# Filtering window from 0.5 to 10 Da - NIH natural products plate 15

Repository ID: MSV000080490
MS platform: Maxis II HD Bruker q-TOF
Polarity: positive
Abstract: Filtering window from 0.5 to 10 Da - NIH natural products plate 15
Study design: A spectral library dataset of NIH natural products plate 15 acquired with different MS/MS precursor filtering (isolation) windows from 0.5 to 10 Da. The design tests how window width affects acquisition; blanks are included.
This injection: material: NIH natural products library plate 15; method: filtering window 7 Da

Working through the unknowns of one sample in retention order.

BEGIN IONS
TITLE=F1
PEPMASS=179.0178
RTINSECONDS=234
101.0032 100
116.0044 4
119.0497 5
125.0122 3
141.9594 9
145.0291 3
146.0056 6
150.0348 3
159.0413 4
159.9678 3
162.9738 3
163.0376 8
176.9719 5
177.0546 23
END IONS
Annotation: Ion formula C4H12NaO2S2+; adduct and structure open. This scan alone may not settle the call. Estimated probability 0.91.
Peak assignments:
  101.0032 = C2H6NaOS+ loss of C2H6OS

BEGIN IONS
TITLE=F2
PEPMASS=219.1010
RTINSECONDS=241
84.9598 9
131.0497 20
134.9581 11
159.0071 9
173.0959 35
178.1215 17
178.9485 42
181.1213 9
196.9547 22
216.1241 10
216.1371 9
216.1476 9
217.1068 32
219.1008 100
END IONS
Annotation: Best ion formula, uncertain: C13H15O3+. This scan alone may not settle the call.

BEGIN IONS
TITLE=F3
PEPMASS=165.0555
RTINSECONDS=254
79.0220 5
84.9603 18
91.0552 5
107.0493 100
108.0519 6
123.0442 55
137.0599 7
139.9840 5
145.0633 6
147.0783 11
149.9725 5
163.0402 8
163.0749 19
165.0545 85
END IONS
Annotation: Best ion formula, uncertain: C9H9O3+. Estimated probability 0.89.
Peak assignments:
  165.0545 = precursor
  137.0599 = C8H9O2+ loss of CO
  123.0442 = C7H7O2+ loss of C2H2O
  107.0493 = C7H7O+ loss of C2H2O2
  91.0552 = C7H7+ loss of C2H2O3

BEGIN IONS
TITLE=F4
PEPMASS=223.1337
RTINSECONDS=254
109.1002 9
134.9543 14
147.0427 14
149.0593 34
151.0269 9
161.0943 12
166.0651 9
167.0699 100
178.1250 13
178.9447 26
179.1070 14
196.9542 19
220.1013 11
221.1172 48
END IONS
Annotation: Ion formula C13H19O3+; adduct and structure open.

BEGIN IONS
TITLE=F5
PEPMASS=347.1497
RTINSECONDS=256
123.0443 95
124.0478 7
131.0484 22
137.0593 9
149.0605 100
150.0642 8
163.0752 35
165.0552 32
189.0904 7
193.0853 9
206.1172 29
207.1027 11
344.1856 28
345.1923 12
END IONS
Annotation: [M+H]+ of C19H22O6; a weak lead is Hirsutanonol, O=C(CCc1ccc(O)c(O)c1)CC(O)CCc1ccc(O)c(O)c1 or something close to it. Estimated probability 0.51.
Structure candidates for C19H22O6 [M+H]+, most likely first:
  Hirsutanonol, O=C(CCc1ccc(O)c(O)c1)CC(O)CCc1ccc(O)c(O)c1, p=0.23
  1,7-bis(3,4-dihydroxyphenyl)-6-hydroxyheptan-3-one, O=C(CCc1ccc(O)c(O)c1)CCC(O)Cc1ccc(O)c(O)c1, p=0.21
  not listed, p=0.56
Peak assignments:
  207.1027 = C12H15O3+ loss of C7H8O3
  193.0853 = C11H13O3+ loss of C8H10O3
  189.0904 = C12H13O2+ loss of C7H10O4
  165.0552 = C9H9O3+ loss of C10H14O3
  163.0752 = C10H11O2+ loss of C9H12O4
  149.0605 = C9H9O2+ loss of C10H14O4
  137.0593 = C8H9O2+
  123.0443 = C7H7O2+

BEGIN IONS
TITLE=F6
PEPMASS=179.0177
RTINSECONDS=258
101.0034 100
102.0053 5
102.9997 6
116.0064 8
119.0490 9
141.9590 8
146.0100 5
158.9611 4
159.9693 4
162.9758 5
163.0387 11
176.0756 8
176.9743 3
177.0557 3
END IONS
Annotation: Ion formula C4H12NaO2S2+; adduct and structure open. This scan alone may not settle the call. Estimated probability 0.91.
Peak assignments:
  101.0034 = C2H6NaOS+ loss of C2H6OS

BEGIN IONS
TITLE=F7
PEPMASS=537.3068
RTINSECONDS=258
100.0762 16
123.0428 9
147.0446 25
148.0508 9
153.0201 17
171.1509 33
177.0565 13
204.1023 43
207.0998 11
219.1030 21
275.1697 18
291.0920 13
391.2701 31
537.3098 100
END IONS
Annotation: Likely formula C30H40N4O5 ([M+H]+, ion C30H41N4O5+). This scan alone may not settle the call. Estimated probability 0.88.
Peak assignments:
  537.3098 = precursor
  391.2701 = C21H35N4O3+ loss of C9H6O2
  291.0920 = C21H11N2+
  219.1030 = C13H15O3+
  207.0998 = C10H13N3O2+•
  204.1023 = C12H14NO2+
  147.0446 = C9H7O2+
  123.0428 = C5H5N3O+•
  100.0762 = C5H10NO+

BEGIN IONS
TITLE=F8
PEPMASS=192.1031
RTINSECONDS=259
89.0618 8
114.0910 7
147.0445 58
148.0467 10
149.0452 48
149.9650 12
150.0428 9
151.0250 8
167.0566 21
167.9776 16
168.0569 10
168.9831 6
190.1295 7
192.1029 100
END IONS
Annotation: Best ion formula, uncertain: C11H14NO2+.

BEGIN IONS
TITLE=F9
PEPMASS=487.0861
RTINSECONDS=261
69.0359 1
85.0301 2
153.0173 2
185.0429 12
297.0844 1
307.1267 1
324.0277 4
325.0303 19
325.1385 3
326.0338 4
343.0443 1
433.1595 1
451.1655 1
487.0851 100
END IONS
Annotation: Ion formula C21H20NaO12+; adduct and structure open. This scan alone may not settle the call.

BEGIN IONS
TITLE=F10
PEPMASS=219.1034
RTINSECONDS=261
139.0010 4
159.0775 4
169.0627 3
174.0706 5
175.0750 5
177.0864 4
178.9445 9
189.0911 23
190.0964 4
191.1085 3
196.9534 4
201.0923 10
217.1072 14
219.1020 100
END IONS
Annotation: Best ion formula, uncertain: C13H15O3+.

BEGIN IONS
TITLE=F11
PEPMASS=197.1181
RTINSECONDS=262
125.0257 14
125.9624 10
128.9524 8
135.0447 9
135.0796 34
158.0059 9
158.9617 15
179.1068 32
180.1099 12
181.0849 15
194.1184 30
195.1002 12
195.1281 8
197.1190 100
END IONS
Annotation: Best ion formula, uncertain: C11H17O3+. This scan alone may not settle the call.

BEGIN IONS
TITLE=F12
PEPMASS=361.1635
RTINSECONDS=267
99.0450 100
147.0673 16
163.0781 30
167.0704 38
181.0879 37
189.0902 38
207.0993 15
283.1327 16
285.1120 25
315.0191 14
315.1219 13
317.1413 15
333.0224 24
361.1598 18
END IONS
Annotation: Best ion formula, uncertain: C20H25O6+. This scan alone may not settle the call. Estimated probability 0.87.
Peak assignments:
  317.1413 = C18H21O5+ loss of C2H4O
  315.1219 = C18H19O5+ loss of C2H6O
  285.1120 = C17H17O4+ loss of C3H8O2
  283.1327 = C18H19O3+ loss of C2H6O3
  167.0704 = C9H11O3+ loss of C11H14O3
  99.0450 = C5H7O2+

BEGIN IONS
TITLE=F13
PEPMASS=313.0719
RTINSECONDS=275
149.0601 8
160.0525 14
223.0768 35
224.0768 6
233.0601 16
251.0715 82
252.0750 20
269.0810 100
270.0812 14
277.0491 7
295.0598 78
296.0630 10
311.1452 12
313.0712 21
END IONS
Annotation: [M+H]+ of C17H12O6; a weak lead is O=C(O)c1cc(-c2ccc(O)c(O)c2)c2cc(O)c(O)cc2c1 or something close to it. Likely class: Naphthalenes. Estimated probability 0.50.
Structure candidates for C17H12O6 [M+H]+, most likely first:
  O=C(O)c1cc(-c2ccc(O)c(O)c2)c2cc(O)c(O)cc2c1, p=0.36
  O=C(O)c1ccc2c(-c3ccc(O)c(O)c3)cc(O)c(O)c2c1, p=0.04
  not listed, p=0.60
Peak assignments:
  313.0712 = precursor
  295.0598 = C17H11O5+ loss of H2O
  277.0491 = C17H9O4+ loss of 2 H2O
  269.0810 = C16H13O4+ loss of CO2
  251.0715 = C16H11O3+ loss of CH2O3
  233.0601 = C16H9O2+ loss of CH4O4
  223.0768 = C15H11O2+ loss of C2H2O4
  160.0525 = C10H8O2+•
  149.0601 = C9H9O2+ loss of C8H4O4

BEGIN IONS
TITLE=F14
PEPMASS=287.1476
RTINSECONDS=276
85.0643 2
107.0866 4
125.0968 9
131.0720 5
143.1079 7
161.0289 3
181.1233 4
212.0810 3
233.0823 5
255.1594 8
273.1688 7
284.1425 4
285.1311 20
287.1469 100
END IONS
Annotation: Ion formula C12H24NaO6+; adduct and structure open. This ion alone may not settle the call.

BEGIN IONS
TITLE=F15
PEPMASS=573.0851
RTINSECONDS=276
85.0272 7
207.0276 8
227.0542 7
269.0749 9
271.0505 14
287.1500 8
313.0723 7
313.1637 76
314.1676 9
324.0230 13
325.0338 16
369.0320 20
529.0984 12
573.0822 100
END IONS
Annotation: Ion formula C24H22NaO15+; adduct and structure open. This scan alone may not settle the call.

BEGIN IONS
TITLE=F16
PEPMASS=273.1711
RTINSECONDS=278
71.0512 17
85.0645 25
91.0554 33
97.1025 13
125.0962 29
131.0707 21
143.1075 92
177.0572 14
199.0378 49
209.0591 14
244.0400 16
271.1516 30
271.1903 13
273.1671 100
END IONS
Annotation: By mass alone: 143.1075 C8H15O2+, 97.1025 C7H13+. Formula: undetermined. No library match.

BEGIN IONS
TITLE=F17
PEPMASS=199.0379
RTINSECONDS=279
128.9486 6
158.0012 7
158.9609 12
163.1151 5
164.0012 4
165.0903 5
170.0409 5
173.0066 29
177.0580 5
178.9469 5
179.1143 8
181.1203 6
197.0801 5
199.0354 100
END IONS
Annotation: Neutral losses: H2O + NH3 to 164.0012. Formula: undetermined. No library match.

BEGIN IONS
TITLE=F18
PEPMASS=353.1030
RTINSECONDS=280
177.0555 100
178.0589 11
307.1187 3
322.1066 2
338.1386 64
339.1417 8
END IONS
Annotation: Best ion formula, uncertain: C20H17O6+. This ion alone may not settle the call. Estimated probability 0.69.
Peak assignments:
  177.0555 = C10H9O3+ loss of C10H8O3

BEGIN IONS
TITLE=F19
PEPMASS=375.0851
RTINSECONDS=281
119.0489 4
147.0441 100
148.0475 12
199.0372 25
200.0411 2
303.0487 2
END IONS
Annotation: Best ion formula, uncertain: C20H16NaO6+. Estimated probability 0.70.
Structure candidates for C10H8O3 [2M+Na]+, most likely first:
  2-(2,3-dihydro-1-benzofuran-5-yl)-2-oxoacetaldehyde, O=CC(=O)c1ccc2c(c1)CCO2, p=0.07
  3-(3,4-Methylenedioxyphenyl)propenal, O=CC=Cc1ccc2c(c1)OCO2, p=0.06
  not listed, p=0.87
Peak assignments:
  199.0372 = C10H8NaO3+ loss of C10H8O3
  147.0441 = C9H7O2+

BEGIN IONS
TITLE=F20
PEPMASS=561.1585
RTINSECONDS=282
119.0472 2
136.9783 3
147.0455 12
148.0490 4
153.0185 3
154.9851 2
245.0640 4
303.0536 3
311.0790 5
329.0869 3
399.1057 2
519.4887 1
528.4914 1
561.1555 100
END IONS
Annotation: Best ion formula, uncertain: C25H30NaO13+. This scan alone may not settle the call. Estimated probability 0.71.
Peak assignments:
  561.1555 = precursor
  399.1057 = C19H20NaO8+ loss of C6H10O5
  311.0790 = C14H15O8+
  245.0640 = C8H14NaO7+
  153.0185 = C7H5O4+
  147.0455 = C9H7O2+
  119.0472 = C6H8NaO+

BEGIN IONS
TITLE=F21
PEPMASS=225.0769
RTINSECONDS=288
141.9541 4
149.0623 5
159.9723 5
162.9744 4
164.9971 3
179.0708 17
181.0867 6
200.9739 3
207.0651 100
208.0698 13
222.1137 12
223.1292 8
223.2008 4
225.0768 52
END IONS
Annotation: Likely formula C11H12O5 ([M+H]+, ion C11H13O5+). This scan alone may not settle the call. Estimated probability 0.84.
Peak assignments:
  225.0768 = precursor
  207.0651 = C11H11O4+ loss of H2O
  181.0867 = C10H13O3+ loss of CO2
  179.0708 = C10H11O3+ loss of CH2O2

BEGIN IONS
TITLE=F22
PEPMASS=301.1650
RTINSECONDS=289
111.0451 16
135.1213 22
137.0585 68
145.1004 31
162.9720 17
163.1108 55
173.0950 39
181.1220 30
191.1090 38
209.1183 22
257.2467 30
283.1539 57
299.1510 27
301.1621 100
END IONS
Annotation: Neutral losses: H2O to 283.1539. By mass alone: 111.0451 C6H7O2+. Formula: undetermined. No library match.

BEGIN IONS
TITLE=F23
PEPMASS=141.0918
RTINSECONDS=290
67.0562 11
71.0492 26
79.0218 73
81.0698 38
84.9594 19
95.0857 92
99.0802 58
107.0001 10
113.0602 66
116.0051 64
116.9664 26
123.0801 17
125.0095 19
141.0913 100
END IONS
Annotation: Likely formula C8H12O2 ([M+H]+, ion C8H13O2+). This scan alone may not settle the call. Estimated probability 0.74.
Peak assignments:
  141.0913 = precursor
  123.0801 = C8H11O+ loss of H2O
  113.0602 = C6H9O2+ loss of C2H4
  99.0802 = C6H11O+ loss of C2H2O
  95.0857 = C7H11+ loss of CH2O2
  81.0698 = C6H9+ loss of C2H4O2
  71.0492 = C4H7O+ loss of C4H6O

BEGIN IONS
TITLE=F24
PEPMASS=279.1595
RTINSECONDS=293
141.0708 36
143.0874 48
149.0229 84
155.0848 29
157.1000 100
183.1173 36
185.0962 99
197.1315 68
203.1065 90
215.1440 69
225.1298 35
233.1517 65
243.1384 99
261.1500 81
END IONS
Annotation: Likely formula C16H22O4 ([M+H]+, ion C16H23O4+). Estimated probability 0.86.
Structure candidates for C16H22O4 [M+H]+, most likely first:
  7-oxobrefeldin A, CC1CCCC=CC2CC(=O)CC2C(O)C=CC(=O)O1, p=0.20
  not listed, p=0.80
Peak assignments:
  261.1500 = C16H21O3+ loss of H2O
  243.1384 = C16H19O2+ loss of 2 H2O
  215.1440 = C15H19O+ loss of CH2O2 + H2O
  203.1065 = C13H15O2+ loss of C3H8O2
  185.0962 = C13H13O+ loss of C3H10O3
  183.1173 = C14H15+ loss of C2H8O4
  149.0229 = C8H5O3+ loss of C8H18O
  141.0708 = C11H9+ loss of C5H14O4

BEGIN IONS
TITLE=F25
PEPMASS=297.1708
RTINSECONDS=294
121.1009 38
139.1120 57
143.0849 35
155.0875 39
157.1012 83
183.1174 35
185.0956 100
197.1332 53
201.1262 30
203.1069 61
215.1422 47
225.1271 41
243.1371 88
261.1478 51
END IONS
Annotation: Likely formula C16H24O5 ([M+H]+, ion C16H25O5+). Estimated probability 0.88.
Structure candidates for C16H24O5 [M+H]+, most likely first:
  CC(=O)CCCC=CC1CC(O)CC1C(O)C=CC(=O)O, p=0.17
  CC(=O)CCCCC(O)C1CCC2=C(O1)C(O)CCC2=O, p=0.06
  not listed, p=0.77
Peak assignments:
  261.1478 = C16H21O3+ loss of 2 H2O
  243.1371 = C16H19O2+ loss of 3 H2O
  225.1271 = C16H17O+ loss of H8O4
  215.1422 = C15H19O+ loss of CH6O4
  203.1069 = C13H15O2+ loss of C3H10O3
  197.1332 = C15H17+ loss of CH8O5
  185.0956 = C13H13O+ loss of C3H12O4
  183.1174 = C14H15+ loss of C2H10O5
  157.1012 = C12H13+ loss of C4H12O5
  143.0849 = C11H11+ loss of C5H14O5
  139.1120 = C9H15O+ loss of C7H10O4
  121.1009 = C9H13+ loss of C7H12O5

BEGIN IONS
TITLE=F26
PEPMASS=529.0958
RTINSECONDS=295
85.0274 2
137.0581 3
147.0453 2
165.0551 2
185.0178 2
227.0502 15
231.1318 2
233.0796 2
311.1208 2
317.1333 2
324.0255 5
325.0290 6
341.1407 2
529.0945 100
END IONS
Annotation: Best ion formula, uncertain: C23H22NaO13+. Likely class: Flavonoids. Estimated probability 0.84.
Structure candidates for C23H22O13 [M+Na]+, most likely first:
  CC(=O)C(O)C1OC(Oc2c(-c3ccc(O)c(O)c3)oc3cc(O)cc(O)c3c2=O)C(O)C(O)C1O, p=0.10
  CC(O)C(=O)C1OC(Oc2cc3oc(-c4ccc(O)cc4)c(O)c(=O)c3c(O)c2O)C(O)C(O)C1O, p=0.03
  not listed, p=0.87
Peak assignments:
  529.0945 = precursor
  233.0796 = C11H14NaO4+
  165.0551 = C9H9O3+
  147.0453 = C9H7O2+
  137.0581 = C6H10NaO2+

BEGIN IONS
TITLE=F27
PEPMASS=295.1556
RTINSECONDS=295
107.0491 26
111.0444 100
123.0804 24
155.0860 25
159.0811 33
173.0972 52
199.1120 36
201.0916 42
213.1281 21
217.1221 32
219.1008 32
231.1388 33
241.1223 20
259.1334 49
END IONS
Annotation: Tentatively CC(=O)CCCC=CC1CC(=O)CC1C(O)C=CC(=O)O (C16H22O5, [M+H]+). Estimated probability 0.54.
Structure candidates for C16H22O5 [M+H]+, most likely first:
  CC(=O)CCCC=CC1CC(=O)CC1C(O)C=CC(=O)O, p=0.54
  not listed, p=0.46
Peak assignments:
  259.1334 = C16H19O3+ loss of 2 H2O
  241.1223 = C16H17O2+ loss of 3 H2O
  231.1388 = C15H19O2+ loss of CH2O2 + H2O
  219.1008 = C13H15O3+ loss of C3H8O2
  217.1221 = C14H17O2+ loss of C2H6O3
  213.1281 = C15H17O+ loss of CH6O4
  201.0916 = C13H13O2+ loss of C3H10O3
  199.1120 = C14H15O+ loss of C2H8O4
  173.0972 = C12H13O+ loss of C4H10O4
  159.0811 = C11H11O+ loss of C5H12O4
  155.0860 = C12H11+ loss of C4H12O5
  123.0804 = C8H11O+ loss of C8H12O4
  111.0444 = C6H7O2+ loss of C10H16O3
  107.0491 = C7H7O+ loss of C9H16O4

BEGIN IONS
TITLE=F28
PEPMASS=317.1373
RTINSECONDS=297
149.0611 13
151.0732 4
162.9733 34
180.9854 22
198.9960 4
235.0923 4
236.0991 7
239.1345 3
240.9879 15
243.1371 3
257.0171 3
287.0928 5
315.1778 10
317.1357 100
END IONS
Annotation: Best ion formula, uncertain: C16H22NaO5+. This scan alone may not settle the call.

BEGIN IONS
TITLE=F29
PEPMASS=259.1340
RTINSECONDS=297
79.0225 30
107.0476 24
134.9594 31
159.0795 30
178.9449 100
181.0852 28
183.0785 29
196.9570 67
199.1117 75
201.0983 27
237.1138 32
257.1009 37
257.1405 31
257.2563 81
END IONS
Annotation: Neutral losses: C2H4O2 to 199.1117. Formula: undetermined. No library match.
